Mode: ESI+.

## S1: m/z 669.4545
444.2892 = 28; 443.2868 = 100 C21H39N4O6+; 425.2764 = 14 C21H37N4O5+; 312.1921 = 30 C15H26N3O4+; 294.1822 = 39 C15H24N3O3+;
245.1871 = 30 C12H25N2O3+; 229.1553 = 15 C11H21N2O3+; 215.1395 = 17 C10H19N2O3+; 199.1814 = 17 C11H23N2O+; 199.1084 = 54 C9H15N2O3+;
187.1447 = 15 C9H19N2O2+; 181.0977 = 40 C9H13N2O2+; 171.1135 = 24 C8H15N2O2+; 86.0968 = 17 C5H12N+
-> C33H61N6O8+; most likely C33H60N6O8 as [M+H]+. No structure assigned. (p = 0.87). It comes off at 4.4 min.

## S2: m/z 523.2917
264.1408 = 17; 263.1395 = 100 C14H19N2O3+; 261.1617 = 15; 233.1658 = 39 C14H21N2O+; 188.0699 = 17 C9H8N4O+•;
185.1646 = 11 C10H21N2O+; 184.0733 = 17 C9H12O4+•; 183.1502 = 14 C10H19N2O+; 159.0896 = 20; 136.0762 = 15 C8H10NO+;
129.1023 = 11 C6H13N2O+; 120.0806 = 77 C8H10N+; 110.0720 = 11 C5H8N3+; 86.0969 = 51 C5H12N+
-> C29H39N4O5+; most likely C29H38N4O5 as [M+H]+. No structure assigned. This scan alone may not settle the call. (p = 0.92). It comes off at 4.5 min.
Possible structures for C29H38N4O5 [M+H]+ (probability): CCC(C)C(NC(=O)C(N)Cc1ccccc1)C(=O)N1CCCC1C(=O)NC(Cc1ccccc1)C(=O)O (in silico), p=0.09; CC(C)CC(NC(=O)C(N)Cc1ccccc1)C(=O)N1CCCC1C(=O)NC(Cc1ccccc1)C(=O)O (in silico), p=0.08; something else, p=0.83

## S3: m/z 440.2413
440.2408 = 12 precursor; 422.2299 = 3; 257.1745 = 4; 185.0776 = 6; 184.0737 = 100 C5H15NO4P+;
124.9997 = 7 C2H6O4P+; 120.0809 = 2; 104.1072 = 22 C5H14NO+; 86.0972 = 5 C5H12N+
-> Tentatively the lipid PC 11:0 (C19H38NO8P, [M+H]+). (p = 0.92). It comes off at 4.4 min.

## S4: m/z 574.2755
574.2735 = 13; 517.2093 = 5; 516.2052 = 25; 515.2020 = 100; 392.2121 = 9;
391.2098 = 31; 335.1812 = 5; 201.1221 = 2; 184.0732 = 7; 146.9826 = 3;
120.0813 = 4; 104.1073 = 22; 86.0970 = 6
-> Mass differences fit C3H9N to 515.2020. By mass alone: 104.1073 C5H14NO+, 86.0970 C5H12N+. Possible markers: 104.1073 (choline). It comes off at 4.8 min.

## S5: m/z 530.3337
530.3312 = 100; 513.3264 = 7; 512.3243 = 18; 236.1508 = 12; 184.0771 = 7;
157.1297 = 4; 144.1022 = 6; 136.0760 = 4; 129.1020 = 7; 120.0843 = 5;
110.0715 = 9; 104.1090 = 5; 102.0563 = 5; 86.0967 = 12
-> Mass differences fit H2O to 512.3243. By mass alone: 144.1022 C7H14NO2+, 136.0760 C8H10NO+, 110.0715 C5H8N3+, 86.0967 C5H12N+. Possible markers: 136.0760 (tyrosine immonium), 110.0715 (histidine immonium), 86.0967 (leucine or isoleucine immonium). It comes off at 4.8 min.

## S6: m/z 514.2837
478.2619 = 23 C26H40NO5S+ (loss of 2 H2O); 461.2535 = 10; 460.2513 = 34 C26H38NO4S+ (loss of 3 H2O); 354.2514 = 12; 353.2480 = 40 C24H33O2+;
336.2411 = 32; 335.2378 = 100 C24H31O+; 317.2260 = 32 C24H29+; 253.1583 = 17 C18H21O+; 227.1438 = 39 C16H19O+;
209.1337 = 13 C16H17+; 208.0634 = 11 C7H14NO4S+; 199.1485 = 12 C15H19+; 126.0223 = 25 C2H8NO3S+
-> [M+H]+ of C26H43NO7S, probably 7-oxo-taurodeoxycholate, CC(CCC(=O)NCCS(=O)(=O)O)C1CCC2C3C(=O)CC4CC(O)CCC4(C)C3CC(O)C12C. (p = 0.70). It comes off at 4.8 min.
Possible structures for C26H43NO7S [M+H]+ (probability): 7-oxo-taurodeoxycholate, CC(CCC(=O)NCCS(=O)(=O)O)C1CCC2C3C(=O)CC4CC(O)CCC4(C)C3CC(O)C12C, p=0.70; something else, p=0.30

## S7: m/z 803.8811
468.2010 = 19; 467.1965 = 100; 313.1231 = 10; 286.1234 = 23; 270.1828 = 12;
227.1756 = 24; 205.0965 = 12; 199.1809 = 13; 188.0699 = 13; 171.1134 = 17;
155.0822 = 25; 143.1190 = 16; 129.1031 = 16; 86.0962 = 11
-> By mass alone: 171.1134 C8H15N2O2+, 155.0822 C7H11N2O2+, 129.1031 C6H13N2O+, 86.0962 C5H12N+. It comes off at 4.4 min.

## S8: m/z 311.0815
311.0808 = 20 precursor; 245.1037 = 13 C12H13N4O2+ (loss of H2O2S); 230.0811 = 4; 218.0232 = 11 C6H8N3O4S+ (loss of C6H7N); 173.0589 = 7;
157.0801 = 6; 156.0771 = 100 C6H10N3O2+; 156.0117 = 37 C6H6NO2S+; 155.0698 = 7 C8H11O3+; 154.0615 = 10 C6H8N3O2+;
127.0494 = 3; 109.0481 = 3; 108.0449 = 33 C6H6NO+; 92.0498 = 11 C6H6N+
-> [M+H]+ of C12H14N4O4S, probably Sulfadimethoxine, COc1cc(NS(=O)(=O)c2ccc(N)cc2)nc(OC)n1. (p = 0.79). It comes off at 4.6 min.
Possible structures for C12H14N4O4S [M+H]+ (probability): Sulfadimethoxine, COc1cc(NS(=O)(=O)c2ccc(N)cc2)nc(OC)n1, p=0.79; sulphamoprine, COc1cc(OC)nc(NS(=O)(=O)c2ccc(N)cc2)n1, p=0.09; Sulfadoxine, COc1ncnc(NS(=O)(=O)c2ccc(N)cc2)c1OC, p=0.05; something else, p=0.07

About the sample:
Organism: Kyphosus
Acquired on: maXis
Sample metadata: extract: 50% MeOH/H2O; material: gut digesta; method: polar C18, ESI positive, DDA, maXis HD; gut section: midgut 1
Project: Fishgut Samples from Kona June 2019
Tags: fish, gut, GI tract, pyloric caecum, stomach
